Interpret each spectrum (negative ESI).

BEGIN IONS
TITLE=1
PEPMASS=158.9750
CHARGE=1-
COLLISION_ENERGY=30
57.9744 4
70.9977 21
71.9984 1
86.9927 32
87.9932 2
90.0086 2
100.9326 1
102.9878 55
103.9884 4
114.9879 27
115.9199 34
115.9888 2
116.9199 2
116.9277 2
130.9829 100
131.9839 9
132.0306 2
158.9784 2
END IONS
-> Likely inorganic or metal-containing ion. A better scan would help confirm this. Estimated probability 0.69. The spectrum may be mixed. Retention time: 15.5 min.

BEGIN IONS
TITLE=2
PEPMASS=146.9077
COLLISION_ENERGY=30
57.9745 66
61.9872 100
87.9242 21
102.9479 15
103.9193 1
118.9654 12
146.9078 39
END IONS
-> Likely inorganic or metal-containing ion. Estimated probability 0.80. The spectrum may be mixed. Retention time: 15.5 min.

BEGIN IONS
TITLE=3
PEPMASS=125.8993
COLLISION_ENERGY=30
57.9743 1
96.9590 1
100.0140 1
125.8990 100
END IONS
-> Likely inorganic or metal-containing ion. A better scan would help confirm this. Estimated probability 0.78. The spectrum may be mixed. Retention time: 15.5 min.

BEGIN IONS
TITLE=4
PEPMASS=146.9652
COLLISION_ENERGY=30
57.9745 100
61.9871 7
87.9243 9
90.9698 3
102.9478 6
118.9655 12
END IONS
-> Likely inorganic or metal-containing ion. Estimated probability 0.65. The spectrum may be mixed. Retention time: 15.5 min.

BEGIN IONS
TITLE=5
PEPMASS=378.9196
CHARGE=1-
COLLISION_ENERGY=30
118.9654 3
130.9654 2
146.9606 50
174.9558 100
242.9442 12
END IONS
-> Likely inorganic or metal-containing ion. Estimated probability 0.80. Retention time: 15.5 min.

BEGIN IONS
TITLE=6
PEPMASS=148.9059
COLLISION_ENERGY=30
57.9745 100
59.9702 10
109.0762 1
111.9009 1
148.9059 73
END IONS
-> Likely inorganic or metal-containing ion. Estimated probability 0.65. Retention time: 15.5 min.

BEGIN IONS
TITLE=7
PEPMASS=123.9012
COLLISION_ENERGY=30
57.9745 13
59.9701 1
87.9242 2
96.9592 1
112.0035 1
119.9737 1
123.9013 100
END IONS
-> Likely inorganic or metal-containing ion. Estimated probability 0.80. Retention time: 15.5 min.

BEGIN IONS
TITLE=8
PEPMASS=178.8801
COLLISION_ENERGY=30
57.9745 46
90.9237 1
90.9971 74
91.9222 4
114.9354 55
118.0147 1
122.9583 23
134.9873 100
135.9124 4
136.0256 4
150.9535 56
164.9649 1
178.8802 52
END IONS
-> Likely inorganic or metal-containing ion. Estimated probability 0.80. Retention time: 15.5 min.

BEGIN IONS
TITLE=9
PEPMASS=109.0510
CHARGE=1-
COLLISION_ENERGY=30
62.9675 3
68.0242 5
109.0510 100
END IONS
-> Ion formula probably C3H9O4-. A better scan would help confirm this. Retention time: 15.5 min.

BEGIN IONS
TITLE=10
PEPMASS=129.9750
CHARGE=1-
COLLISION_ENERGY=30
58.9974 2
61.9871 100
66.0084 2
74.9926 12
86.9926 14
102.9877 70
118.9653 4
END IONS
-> Likely inorganic or metal-containing ion. Estimated probability 0.80. Retention time: 15.5 min.

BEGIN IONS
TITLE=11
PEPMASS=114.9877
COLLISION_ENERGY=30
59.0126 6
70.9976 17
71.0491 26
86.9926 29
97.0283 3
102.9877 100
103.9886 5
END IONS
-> Neutral losses: CO to 86.9926, CO2 to 70.9976. Retention time: 15.5 min.

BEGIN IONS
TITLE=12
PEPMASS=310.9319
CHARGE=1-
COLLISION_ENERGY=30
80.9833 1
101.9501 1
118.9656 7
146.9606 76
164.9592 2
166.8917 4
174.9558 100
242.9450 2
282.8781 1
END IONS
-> Likely inorganic or metal-containing ion. Estimated probability 0.80. Retention time: 15.5 min.

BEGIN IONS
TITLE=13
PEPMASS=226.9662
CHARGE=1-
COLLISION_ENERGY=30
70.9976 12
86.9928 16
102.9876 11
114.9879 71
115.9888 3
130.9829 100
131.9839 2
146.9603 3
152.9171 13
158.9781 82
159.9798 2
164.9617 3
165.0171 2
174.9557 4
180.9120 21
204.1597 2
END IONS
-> Likely inorganic or metal-containing ion. A better scan would help confirm this. Estimated probability 0.78. Retention time: 15.5 min.

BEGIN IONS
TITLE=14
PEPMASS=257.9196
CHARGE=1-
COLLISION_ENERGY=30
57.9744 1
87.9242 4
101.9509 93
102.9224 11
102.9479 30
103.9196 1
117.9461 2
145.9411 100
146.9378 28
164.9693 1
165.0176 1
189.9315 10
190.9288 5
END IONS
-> Likely inorganic or metal-containing ion. Estimated probability 0.80. Retention time: 15.6 min.

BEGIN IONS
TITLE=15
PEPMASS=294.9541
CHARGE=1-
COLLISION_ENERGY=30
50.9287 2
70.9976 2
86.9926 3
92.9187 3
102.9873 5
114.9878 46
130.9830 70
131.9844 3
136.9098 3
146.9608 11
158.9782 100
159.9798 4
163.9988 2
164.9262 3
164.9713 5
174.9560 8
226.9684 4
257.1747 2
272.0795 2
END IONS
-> Likely inorganic or metal-containing ion. Estimated probability 0.80. Retention time: 15.6 min.

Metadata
Species: Homo sapiens
Instrument: Thermo Q Exactive Orbitrap
Preparation in this study: Cells detached with trypsin, extracted in 80% methanol, sonicated 30 min at 4 C, kept at -20 C for 1 h; supernatant analysed by reversed-phase UHPLC (HSS T3) ESI-MS/MS on Q Exactive, positive and negative mode.
Method: negative mode, reversed phase
Material: cultured cells
Time: 24 h
Strain: T24 bladder cancer cell line
Sample metadata: sample source: T24 cells
Title: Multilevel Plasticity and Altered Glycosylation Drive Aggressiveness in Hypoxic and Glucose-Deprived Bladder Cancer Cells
